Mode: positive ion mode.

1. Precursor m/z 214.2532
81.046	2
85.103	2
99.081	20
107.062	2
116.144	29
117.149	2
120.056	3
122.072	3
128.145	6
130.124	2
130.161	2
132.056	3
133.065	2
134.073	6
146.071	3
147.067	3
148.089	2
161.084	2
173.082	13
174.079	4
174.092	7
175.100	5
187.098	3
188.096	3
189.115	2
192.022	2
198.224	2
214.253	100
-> Ion formula probably C14H32N+. This scan alone may not settle the call. Elutes at 10.8 min.

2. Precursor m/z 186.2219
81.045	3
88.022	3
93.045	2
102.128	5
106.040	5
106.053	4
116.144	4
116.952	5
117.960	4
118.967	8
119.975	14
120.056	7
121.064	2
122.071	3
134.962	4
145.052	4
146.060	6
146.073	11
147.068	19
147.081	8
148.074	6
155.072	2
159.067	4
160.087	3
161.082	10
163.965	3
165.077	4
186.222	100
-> Ion formula probably C12H28N+. Possibly formed in the source. Elutes at 10.2 min.

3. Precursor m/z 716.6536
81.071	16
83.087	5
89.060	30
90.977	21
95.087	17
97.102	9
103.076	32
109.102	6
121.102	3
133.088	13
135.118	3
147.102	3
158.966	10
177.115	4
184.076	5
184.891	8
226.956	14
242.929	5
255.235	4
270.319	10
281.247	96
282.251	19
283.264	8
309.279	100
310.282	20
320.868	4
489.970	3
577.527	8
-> Fragments with one fitting formula: 109.102 C8H13+, 97.102 C7H13+, 95.087 C7H11+, 89.060 C4H9O2+, 83.087 C6H11+, 81.071 C6H9+. Elutes at 10.8 min.

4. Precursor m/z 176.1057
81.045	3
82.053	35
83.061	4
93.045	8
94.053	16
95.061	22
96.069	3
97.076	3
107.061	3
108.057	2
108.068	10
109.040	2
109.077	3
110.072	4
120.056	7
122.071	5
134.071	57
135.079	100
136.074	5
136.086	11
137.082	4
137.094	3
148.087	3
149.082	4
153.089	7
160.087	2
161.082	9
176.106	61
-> Ion formula probably C11H14NO+. This scan alone may not settle the call. Elutes at 10.7 min.

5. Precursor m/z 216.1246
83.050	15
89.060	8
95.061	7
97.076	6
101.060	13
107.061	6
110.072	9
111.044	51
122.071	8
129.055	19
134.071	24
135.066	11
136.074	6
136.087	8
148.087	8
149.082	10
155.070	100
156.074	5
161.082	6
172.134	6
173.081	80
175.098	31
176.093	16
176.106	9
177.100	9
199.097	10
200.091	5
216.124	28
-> Ion formula probably C11H14N5+. Another ion of the same compound would help confirm this. Elutes at 10.7 min.

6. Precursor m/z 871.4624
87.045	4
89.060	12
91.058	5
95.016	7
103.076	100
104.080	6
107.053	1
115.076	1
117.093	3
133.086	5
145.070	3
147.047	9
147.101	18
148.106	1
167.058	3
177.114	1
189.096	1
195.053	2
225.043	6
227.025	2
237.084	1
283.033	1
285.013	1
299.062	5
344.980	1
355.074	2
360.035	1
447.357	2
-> Ion formula probably C51H67O12+. Elutes at 10.4 min.
Peaks: 103.076 C5H11O2+ | 147.101 C7H15O3+ | 299.062 C9H15O11+

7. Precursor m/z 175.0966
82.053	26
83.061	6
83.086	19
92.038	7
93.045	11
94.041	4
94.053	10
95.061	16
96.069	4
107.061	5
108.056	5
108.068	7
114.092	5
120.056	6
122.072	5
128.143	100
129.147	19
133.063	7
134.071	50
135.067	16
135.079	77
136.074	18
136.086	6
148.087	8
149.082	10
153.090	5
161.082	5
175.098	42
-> Composition C9H11N4+; not identified further. This scan alone may not settle the call. Elutes at 10.8 min.
Peaks: 83.061 C4H7N2+ (C5H4N2 lost) | 93.045 C5H5N2+ (C4H6N2 lost) | 95.061 C5H7N2+ (C4H4N2 lost) | 107.061 C6H7N2+ (C3H4N2 lost) | 108.056 C5H6N3+ (C4H5N lost) | 120.056 C6H6N3+ (C3H5N lost) | 122.072 C6H8N3+ (C3H3N lost) | 134.071 C7H8N3+ (C2H3N lost) | 135.067 C6H7N4+ (C3H4 lost) | 136.086 C7H10N3+ (C2HN lost) | 148.087 C8H10N3+ (HCN lost) | 149.082 C7H9N4+ (C2H2 lost) | 161.082 C8H9N4+ (CH2 lost) | 175.098 precursor

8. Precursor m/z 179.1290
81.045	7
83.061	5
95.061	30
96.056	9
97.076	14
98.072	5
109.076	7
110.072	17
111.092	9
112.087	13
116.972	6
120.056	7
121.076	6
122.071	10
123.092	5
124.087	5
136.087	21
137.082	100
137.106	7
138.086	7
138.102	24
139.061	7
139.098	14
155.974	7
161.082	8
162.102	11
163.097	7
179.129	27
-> Composition C9H15N4+; not identified further. This scan alone may not settle the call. Elutes at 10.6 min.
Peaks: 81.045 C4H5N2+ (C5H10N2 lost) | 83.061 C4H7N2+ (C5H8N2 lost) | 95.061 C5H7N2+ (C4H8N2 lost) | 96.056 C4H6N3+ (C5H9N lost) | 97.076 C5H9N2+ (C4H6N2 lost) | 98.072 C4H8N3+ (C5H7N lost) | 109.076 C6H9N2+ (C3H6N2 lost) | 110.072 C5H8N3+ (C4H7N lost) | 111.092 C6H11N2+ (C3H4N2 lost) | 112.087 C5H10N3+ (C4H5N lost) | 120.056 C6H6N3+ (C3H9N lost) | 121.076 C7H9N2+ (C2H6N2 lost) | 122.071 C6H8N3+ (C3H7N lost) | 123.092 C7H11N2+ (C2H4N2 lost) | 124.087 C6H10N3+ (C3H5N lost) | 136.087 C7H10N3+ (C2H5N lost) | 137.082 C6H9N4+ (C3H6 lost) | 138.102 C7H12N3+ (C2H3N lost) | 139.098 C6H11N4+ (C3H4 lost) | 162.102 C9H12N3+ (NH3 lost) | 163.097 C8H11N4+ (CH4 lost) | 179.129 precursor

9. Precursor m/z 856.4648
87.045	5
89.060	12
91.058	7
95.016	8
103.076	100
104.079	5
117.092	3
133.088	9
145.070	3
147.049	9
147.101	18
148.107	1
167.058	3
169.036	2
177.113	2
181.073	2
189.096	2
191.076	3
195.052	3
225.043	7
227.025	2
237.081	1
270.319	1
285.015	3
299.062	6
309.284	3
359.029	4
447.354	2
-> Fragments with one fitting formula: 89.060 C4H9O2+, 87.045 C4H7O2+. Elutes at 10.4 min.

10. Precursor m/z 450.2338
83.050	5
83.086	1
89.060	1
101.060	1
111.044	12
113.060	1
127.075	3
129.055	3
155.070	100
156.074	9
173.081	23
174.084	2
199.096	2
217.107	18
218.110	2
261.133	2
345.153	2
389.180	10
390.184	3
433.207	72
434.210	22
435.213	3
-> Likely 1,4,7,14,17,20-hexaoxacyclohexacosane-8,13,21,26-tetrone, O=C1CCCCC(=O)OCCOCCOC(=O)CCCCC(=O)OCCOCCO1 (C20H32O10, [M+NH4]+). Likely class: Carboxylic acids and derivatives. Elutes at 10.5 min.
Possible structures for C20H32O10 [M+NH4]+ (probability): 1,4,7,14,17,20-hexaoxacyclohexacosane-8,13,21,26-tetrone, O=C1CCCCC(=O)OCCOCCOC(=O)CCCCC(=O)OCCOCCO1: 74% | other: 26%
Peaks: 83.050 C5H7O+ | 111.044 C6H7O2+ | 217.107 C10H17O5+ | 389.180 C18H29O9+ (C2H7NO lost) | 433.207 C20H33O10+ (NH3 lost)

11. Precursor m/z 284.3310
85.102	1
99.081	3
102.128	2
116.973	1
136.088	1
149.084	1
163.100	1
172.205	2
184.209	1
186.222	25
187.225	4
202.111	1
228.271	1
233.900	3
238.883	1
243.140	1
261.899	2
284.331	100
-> Ion formula probably C19H42N+. This scan alone may not settle the call. Elutes at 10.7 min.
Peaks: 85.102 C6H13+ | 102.128 C6H16N+ | 172.205 C11H26N+ | 186.222 C12H28N+ (C7H14 lost) | 284.331 precursor

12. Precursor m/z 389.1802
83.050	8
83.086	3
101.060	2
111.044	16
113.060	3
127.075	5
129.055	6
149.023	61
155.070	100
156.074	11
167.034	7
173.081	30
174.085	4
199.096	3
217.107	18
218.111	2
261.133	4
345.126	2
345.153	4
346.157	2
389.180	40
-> Tentatively 1,4,7,14,17-pentaoxacyclotricosane-8,13,18,23-tetrone, O=C1CCCCC(=O)OCCOC(=O)CCCCC(=O)OCCOCCO1 (C18H28O9, [M+H]+). Elutes at 10.2 min.
Possible structures for C18H28O9 [M+H]+ (probability): 1,4,7,14,17-pentaoxacyclotricosane-8,13,18,23-tetrone, O=C1CCCCC(=O)OCCOC(=O)CCCCC(=O)OCCOCCO1: 65% | other: 35%
Peaks: 83.050 C5H7O+ | 111.044 C6H7O2+ | 127.075 C7H11O2+ | 129.055 C6H9O3+ | 149.023 C8H5O3+ | 167.034 C8H7O4+ | 217.107 C10H17O5+ | 345.153 C16H25O8+ (C2H4O lost) | 389.180 precursor

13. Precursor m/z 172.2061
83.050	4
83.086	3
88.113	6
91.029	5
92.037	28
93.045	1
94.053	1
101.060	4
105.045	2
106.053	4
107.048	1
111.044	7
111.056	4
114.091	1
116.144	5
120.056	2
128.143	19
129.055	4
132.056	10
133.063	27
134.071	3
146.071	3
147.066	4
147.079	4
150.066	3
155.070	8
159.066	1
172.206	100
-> Ion formula probably C11H26N+. This scan alone may not settle the call. Elutes at 10.7 min.

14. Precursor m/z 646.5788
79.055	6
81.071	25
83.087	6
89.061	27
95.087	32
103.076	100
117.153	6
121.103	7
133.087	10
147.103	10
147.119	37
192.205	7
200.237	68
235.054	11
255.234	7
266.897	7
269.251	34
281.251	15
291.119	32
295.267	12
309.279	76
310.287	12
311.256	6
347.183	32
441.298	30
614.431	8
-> Ion formula probably C41H76NO4+. This scan alone may not settle the call. Elutes at 10.5 min.
Peaks: 79.055 C6H7+ | 81.071 C6H9+ | 83.087 C6H11+ | 95.087 C7H11+ | 103.076 C5H11O2+ | 121.103 C9H13+ | 147.103 C7H15O3+ | 147.119 C11H15+ | 200.237 C13H30N+ | 255.234 C16H31O2+ | 309.279 C20H37O2+ | 311.256 C19H35O3+

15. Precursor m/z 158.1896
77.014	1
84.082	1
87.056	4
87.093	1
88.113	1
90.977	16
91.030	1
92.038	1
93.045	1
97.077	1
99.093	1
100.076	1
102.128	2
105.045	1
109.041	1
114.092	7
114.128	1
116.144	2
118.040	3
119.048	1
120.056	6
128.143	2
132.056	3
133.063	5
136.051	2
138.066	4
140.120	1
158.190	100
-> Reads as inorganic or metal-containing ion. This scan alone may not settle the call. Elutes at 10.8 min.

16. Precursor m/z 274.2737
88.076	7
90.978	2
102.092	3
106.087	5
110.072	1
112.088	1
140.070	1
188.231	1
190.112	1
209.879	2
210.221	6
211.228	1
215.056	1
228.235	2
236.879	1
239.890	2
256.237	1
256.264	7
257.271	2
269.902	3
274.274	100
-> Ion formula probably C16H36NO2+. Elutes at 10.8 min.
Possible structures (probability): Lauryldiethanolamine, CCCCCCCCCCCCN(CCO)CCO as [M+H]+: 13% | Palmitic acid, CCCCCCCCCCCCCCCC(=O)O as [M+NH4]+: 6% | other: 81%
Peaks: 88.076 C4H10NO+ | 102.092 C5H12NO+ | 106.087 C4H12NO2+ | 210.221 C14H28N+ (C2H8O2 lost) | 256.264 C16H34NO+ (H2O lost) | 274.274 precursor

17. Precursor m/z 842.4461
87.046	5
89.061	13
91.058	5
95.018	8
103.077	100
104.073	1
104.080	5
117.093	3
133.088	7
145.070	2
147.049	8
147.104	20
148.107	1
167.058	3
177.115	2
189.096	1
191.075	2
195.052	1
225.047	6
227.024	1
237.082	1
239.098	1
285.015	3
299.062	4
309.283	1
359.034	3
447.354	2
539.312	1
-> Fragments with one fitting formula: 103.077 C5H11O2+, 89.061 C4H9O2+. Elutes at 10.4 min.

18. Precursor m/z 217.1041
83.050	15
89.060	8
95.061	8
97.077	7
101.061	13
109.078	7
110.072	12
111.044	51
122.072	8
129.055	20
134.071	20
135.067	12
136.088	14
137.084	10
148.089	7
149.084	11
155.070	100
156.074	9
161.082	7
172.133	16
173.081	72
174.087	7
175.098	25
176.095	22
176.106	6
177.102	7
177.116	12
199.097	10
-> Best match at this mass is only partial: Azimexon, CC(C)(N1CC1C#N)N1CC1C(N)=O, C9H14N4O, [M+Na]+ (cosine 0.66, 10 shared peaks). Candidate ion formulas, none certain: C9H14N4NaO+ (83% of fragment height). Fragments with one fitting formula: 109.078 C6H9N2+, 101.061 C5H9O2+, 89.060 C4H9O2+. Elutes at 10.5 min.

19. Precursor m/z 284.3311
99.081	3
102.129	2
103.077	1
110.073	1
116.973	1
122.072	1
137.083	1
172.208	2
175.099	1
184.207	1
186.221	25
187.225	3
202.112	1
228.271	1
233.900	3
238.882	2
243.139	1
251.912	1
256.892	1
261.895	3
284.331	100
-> Ion formula probably C19H42N+. This scan alone may not settle the call. Elutes at 10.2 min.
Peaks: 102.129 C6H16N+ | 172.208 C11H26N+ | 186.221 C12H28N+ (C7H14 lost) | 284.331 precursor

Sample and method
Organism or sample type: Homo sapiens
Mass spectrometer: Q Exactive
Study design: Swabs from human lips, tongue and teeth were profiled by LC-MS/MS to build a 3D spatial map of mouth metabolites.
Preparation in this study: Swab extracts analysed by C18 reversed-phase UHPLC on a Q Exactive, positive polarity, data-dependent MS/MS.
Material: mouth swab
Method: C18 RP-UHPLC, Q Exactive, positive mode
Study: 3DMouth - A spatial analysis of the human mouth metabolites
Repository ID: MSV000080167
